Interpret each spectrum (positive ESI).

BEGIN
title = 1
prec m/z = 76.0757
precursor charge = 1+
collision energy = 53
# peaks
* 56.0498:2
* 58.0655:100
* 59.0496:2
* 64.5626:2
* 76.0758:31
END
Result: [M+H]+ of C3H9NO; best candidate, uncertain: 1-Amino-2-propanol, CC(O)CN. Class: Organonitrogen compounds. Retention 10.3 min.
Structure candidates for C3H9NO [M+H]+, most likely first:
- 0.52 1-Amino-2-propanol, CC(O)CN
- 0.10 3-Amino-1-propanol, NCCCO
- 0.05 Alaninol, CC(N)CO
- 0.33 something else
Peak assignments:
- 58.0655 = C3H8N+ loss of H2O
- 76.0758 = C3H10NO+ (precursor)

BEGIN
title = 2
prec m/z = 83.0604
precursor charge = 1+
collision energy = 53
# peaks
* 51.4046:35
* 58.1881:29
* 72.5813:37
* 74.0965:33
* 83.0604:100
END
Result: Composition C4H7N2+; not identified further. A better scan would help confirm this. Some main peaks are unassigned, so the spectrum may be mixed. Retention 10.3 min.

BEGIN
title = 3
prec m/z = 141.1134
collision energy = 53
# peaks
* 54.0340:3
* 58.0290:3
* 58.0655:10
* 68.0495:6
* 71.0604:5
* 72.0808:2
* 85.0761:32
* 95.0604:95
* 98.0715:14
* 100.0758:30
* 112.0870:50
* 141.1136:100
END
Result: Likely Methenamine, C1N2CN3CN1CN(C2)C3 (C6H12N4, [M+H]+). Class: Diazinanes. Retention 10.3 min.
Structure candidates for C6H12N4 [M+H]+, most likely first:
- 0.83 Methenamine, C1N2CN3CN1CN(C2)C3
- 0.17 something else
Peak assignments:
- 58.0655 = C3H8N+ loss of C3H5N3
- 68.0495 = C4H6N+ loss of C2H7N3
- 71.0604 = C3H7N2+ loss of C3H6N2
- 85.0761 = C4H9N2+ loss of C2H4N2
- 95.0604 = C5H7N2+ loss of CH6N2
- 98.0715 = C4H8N3+ loss of C2H5N
- 112.0870 = C5H10N3+ loss of CH3N
- 141.1136 = C6H13N4+ (precursor)

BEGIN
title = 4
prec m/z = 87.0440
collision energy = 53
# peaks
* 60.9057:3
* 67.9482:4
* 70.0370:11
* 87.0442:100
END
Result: Tentative composition C4H7O2+. Retention 10.3 min.

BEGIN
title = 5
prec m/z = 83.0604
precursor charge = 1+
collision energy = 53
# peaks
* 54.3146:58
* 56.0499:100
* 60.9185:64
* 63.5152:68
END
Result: Composition C4H7N2+; not identified further. Some main peaks are unassigned, so the spectrum may be mixed. Retention 10.3 min.

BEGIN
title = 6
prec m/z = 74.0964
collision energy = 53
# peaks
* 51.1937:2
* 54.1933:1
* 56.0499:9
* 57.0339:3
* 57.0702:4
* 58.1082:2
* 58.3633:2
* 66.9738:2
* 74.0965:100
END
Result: Composition C4H12N+; not identified further. Retention 10.3 min.

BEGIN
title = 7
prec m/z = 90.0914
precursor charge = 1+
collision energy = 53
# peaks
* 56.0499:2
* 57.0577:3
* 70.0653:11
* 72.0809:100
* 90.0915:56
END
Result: Likely Dimethylethanolamine, CN(C)CCO (C4H11NO, [M+H]+). Class: Organonitrogen compounds. Retention 10.4 min.
Structure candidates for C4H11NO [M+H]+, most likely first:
- 0.77 Dimethylethanolamine, CN(C)CCO
- 0.23 something else
Peak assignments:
- 72.0809 = C4H10N+ loss of H2O
- 90.0915 = C4H12NO+ (precursor)

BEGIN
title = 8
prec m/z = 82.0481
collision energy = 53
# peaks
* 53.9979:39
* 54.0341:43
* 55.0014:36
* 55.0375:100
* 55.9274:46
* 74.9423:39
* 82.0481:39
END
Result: Composition C4H5N2+; not identified further. What was isolated is the M+1 isotope of that ion. Retention 10.4 min.

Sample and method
Organism: Mus musculus
Instrument: Thermo Q Exactive Orbitrap
Sample: material: duodenum intestinal content; treatment: intracerebroventricular leptin; time: 4 h after injection; dose: 3 µg per mouse; treatment group: Leptin; chromatography: HILIC; Merck SeQuant ZIC-HILIC (150 x 2.1 mm, 5 µm)
Title: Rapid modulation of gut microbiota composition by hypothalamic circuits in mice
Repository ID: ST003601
